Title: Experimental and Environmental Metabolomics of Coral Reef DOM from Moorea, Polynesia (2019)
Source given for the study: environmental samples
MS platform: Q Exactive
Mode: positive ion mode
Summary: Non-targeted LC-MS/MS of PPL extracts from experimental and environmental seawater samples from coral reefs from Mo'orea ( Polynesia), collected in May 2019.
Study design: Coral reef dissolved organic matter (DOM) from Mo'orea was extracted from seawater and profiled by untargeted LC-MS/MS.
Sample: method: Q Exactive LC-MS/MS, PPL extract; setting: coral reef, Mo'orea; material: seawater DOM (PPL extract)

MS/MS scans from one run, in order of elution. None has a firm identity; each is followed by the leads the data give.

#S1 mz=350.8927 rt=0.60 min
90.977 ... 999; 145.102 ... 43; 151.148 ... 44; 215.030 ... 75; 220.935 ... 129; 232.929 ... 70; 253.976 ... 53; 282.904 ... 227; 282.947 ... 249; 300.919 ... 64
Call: Reads as inorganic or metal-containing ion.

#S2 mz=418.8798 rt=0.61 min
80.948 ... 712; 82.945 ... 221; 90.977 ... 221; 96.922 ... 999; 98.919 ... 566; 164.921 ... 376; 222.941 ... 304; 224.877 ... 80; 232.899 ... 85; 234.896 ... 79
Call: Reads as inorganic or metal-containing ion.

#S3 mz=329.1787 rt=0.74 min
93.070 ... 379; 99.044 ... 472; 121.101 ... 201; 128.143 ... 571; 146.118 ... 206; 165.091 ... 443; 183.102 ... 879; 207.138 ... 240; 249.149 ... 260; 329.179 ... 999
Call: Possibly a dimer of the ion at 165.091. By mass alone: 146.118 C7H16NO2+, 128.143 C8H18N+, 99.044 C5H7O2+, 93.070 C7H9+. No confident formula. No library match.

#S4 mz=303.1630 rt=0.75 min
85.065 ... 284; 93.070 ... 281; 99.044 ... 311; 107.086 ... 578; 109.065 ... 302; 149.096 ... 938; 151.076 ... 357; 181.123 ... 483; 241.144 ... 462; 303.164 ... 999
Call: Formula candidates: C15H27O4S+ (100% of fragment height). If right, neutral C15H26O4S, [M+H]+. Assuming C15H27O4S+: main product ions: 241.144 C13H21O4+, 181.123 C11H17O2+, 151.076 C9H11O2+, 109.065 C7H9O+, 107.086 C8H11+, 99.044 C5H7O2+, 93.070 C7H9+, 85.065 C5H9O+. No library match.

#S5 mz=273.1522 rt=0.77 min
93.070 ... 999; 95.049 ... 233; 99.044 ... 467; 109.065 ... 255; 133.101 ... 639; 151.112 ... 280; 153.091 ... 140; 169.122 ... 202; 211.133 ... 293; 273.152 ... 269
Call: Best ion formula, uncertain: C14H25O3S+.
Peak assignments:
  273.152 = C14H25O3S+ (precursor)
  211.133 = C12H19O3+ (loss of C2H6S)
  169.122 = C10H17O2+
  153.091 = C9H13O2+
  151.112 = C10H15O+
  109.065 = C7H9O+
  99.044 = C5H7O2+
  95.049 = C6H7O+
  93.070 = C7H9+

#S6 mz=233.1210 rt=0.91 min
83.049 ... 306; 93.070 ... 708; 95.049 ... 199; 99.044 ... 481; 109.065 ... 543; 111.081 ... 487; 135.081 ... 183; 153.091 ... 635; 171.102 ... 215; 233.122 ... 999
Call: Formula candidates: C11H21O3S+ (88% of fragment height). Assuming C11H21O3S+: peaks explained: 171.102 C9H15O3+, 153.091 C9H13O2+, 111.081 C7H11O+, 109.065 C7H9O+, 99.044 C5H7O2+, 95.049 C6H7O+, 93.070 C7H9+, 83.049 C5H7O+. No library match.

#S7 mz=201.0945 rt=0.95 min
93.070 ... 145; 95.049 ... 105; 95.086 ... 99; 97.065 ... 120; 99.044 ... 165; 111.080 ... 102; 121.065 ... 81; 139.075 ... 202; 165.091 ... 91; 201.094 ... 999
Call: The ion is C10H17O2S+. A better scan would help confirm this.
Peak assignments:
  201.094 = C10H17O2S+ (precursor)
  165.091 = C10H13O2+ (loss of H4S)
  139.075 = C8H11O2+ (loss of C2H6S)
  121.065 = C8H9O+ (loss of C2H8OS)
  111.080 = C7H11O+ (loss of C3H6OS)
  99.044 = C5H7O2+
  97.065 = C6H9O+
  95.086 = C7H11+
  95.049 = C6H7O+
  93.070 = C7H9+

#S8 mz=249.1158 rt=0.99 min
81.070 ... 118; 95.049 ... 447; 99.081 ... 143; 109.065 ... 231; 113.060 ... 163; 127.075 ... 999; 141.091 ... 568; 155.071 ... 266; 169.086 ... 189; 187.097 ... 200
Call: Formula candidates: C11H21O4S+ (94% of fragment height). If right, neutral C11H20O4S, [M+H]+. Assuming C11H21O4S+: assigned ions: 187.097 C9H15O4+, 169.086 C9H13O3+, 155.071 C8H11O3+, 141.091 C8H13O2+, 127.075 C7H11O2+, 113.060 C6H9O2+, 109.065 C7H9O+, 99.081 C6H11O+, 95.049 C6H7O+, 81.070 C6H9+. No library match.

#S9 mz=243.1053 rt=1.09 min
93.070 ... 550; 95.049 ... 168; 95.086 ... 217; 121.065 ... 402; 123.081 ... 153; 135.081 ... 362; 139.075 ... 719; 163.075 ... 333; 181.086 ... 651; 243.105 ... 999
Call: Best ion formula, uncertain: C12H19O3S+.
Candidates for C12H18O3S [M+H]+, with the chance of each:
  18% CCSC(=O)CC1C(=O)OC(C)(C)C2CC12
  82% something else
Peak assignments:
  243.105 = C12H19O3S+ (precursor)
  181.086 = C10H13O3+ (loss of C2H6S)
  163.075 = C10H11O2+ (loss of C2H8OS)
  139.075 = C8H11O2+
  121.065 = C8H9O+
  95.086 = C7H11+
  95.049 = C6H7O+
  93.070 = C7H9+

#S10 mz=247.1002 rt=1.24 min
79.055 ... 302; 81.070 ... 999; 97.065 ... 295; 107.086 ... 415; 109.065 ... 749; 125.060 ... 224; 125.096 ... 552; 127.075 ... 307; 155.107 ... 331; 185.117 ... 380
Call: Formula candidates: C11H19O4S+ (100% of fragment height). If right, neutral C11H18O4S, [M+H]+. Assuming C11H19O4S+: fragment formulas: 185.117 C10H17O3+, 155.107 C9H15O2+, 127.075 C7H11O2+, 125.096 C8H13O+, 125.060 C7H9O2+, 109.065 C7H9O+, 107.086 C8H11+, 97.065 C6H9O+, 81.070 C6H9+, 79.055 C6H7+. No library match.

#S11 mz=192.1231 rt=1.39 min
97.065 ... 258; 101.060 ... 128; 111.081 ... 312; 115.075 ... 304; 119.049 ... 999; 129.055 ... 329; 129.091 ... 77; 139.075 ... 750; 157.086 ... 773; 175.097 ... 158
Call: Ion C8H18NO4+, likely [M+NH4]+ of C8H14O4; structure open.
Peak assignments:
  175.097 = C8H15O4+ (loss of NH3)
  157.086 = C8H13O3+ (loss of H2O + NH3)
  139.075 = C8H11O2+ (loss of 2 H2O + NH3)
  129.091 = C7H13O2+ (loss of CH5NO2)
  129.055 = C6H9O3+ (loss of C2H9NO)
  115.075 = C6H11O2+ (loss of C2H7NO2)
  111.081 = C7H11O+ (loss of CH7NO3)
  101.060 = C5H9O2+ (loss of C3H9NO2)
  97.065 = C6H9O+ (loss of C2H9NO3)

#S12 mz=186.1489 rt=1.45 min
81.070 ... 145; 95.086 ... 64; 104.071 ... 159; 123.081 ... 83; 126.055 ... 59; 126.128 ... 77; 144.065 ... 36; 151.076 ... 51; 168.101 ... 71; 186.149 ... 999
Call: Ion C10H20NO2+, likely [M+H]+ of C10H19NO2; structure open.
Peak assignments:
  186.149 = C10H20NO2+ (precursor)
  126.128 = C8H16N+ (loss of C2H4O2)
  104.071 = C4H10NO2+ (loss of C6H10)
  95.086 = C7H11+ (loss of C3H9NO2)
  81.070 = C6H9+

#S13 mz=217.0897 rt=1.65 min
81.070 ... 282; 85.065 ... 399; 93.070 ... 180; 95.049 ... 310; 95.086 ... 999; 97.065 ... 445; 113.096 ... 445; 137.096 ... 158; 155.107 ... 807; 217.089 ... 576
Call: Formula candidates: C10H17O3S+ (100% of fragment height). Assuming C10H17O3S+: fragment formulas: 155.107 C9H15O2+, 137.096 C9H13O+, 113.096 C7H13O+, 97.065 C6H9O+, 95.086 C7H11+, 95.049 C6H7O+, 93.070 C7H9+, 85.065 C5H9O+, 81.070 C6H9+. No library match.

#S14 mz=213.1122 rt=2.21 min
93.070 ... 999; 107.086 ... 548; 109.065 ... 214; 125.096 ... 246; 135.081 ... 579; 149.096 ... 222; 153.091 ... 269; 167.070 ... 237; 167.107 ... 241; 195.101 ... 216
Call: The ion is C11H17O4+. A better scan would help confirm this.
Peak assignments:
  195.101 = C11H15O3+ (loss of H2O)
  167.107 = C10H15O2+ (loss of CH2O2)
  167.070 = C9H11O3+ (loss of C2H6O)
  153.091 = C9H13O2+ (loss of C2H4O2)
  125.096 = C8H13O+ (loss of C3H4O3)
  109.065 = C7H9O+
  107.086 = C8H11+
  93.070 = C7H9+

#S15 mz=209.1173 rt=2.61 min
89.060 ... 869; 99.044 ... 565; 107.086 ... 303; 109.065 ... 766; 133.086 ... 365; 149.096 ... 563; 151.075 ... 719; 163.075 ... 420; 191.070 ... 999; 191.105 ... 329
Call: The ion is C12H17O3+.
Peak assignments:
  163.075 = C10H11O2+ (loss of C2H6O)
  151.075 = C9H11O2+ (loss of C3H6O)
  109.065 = C7H9O+
  107.086 = C8H11+
  99.044 = C5H7O2+
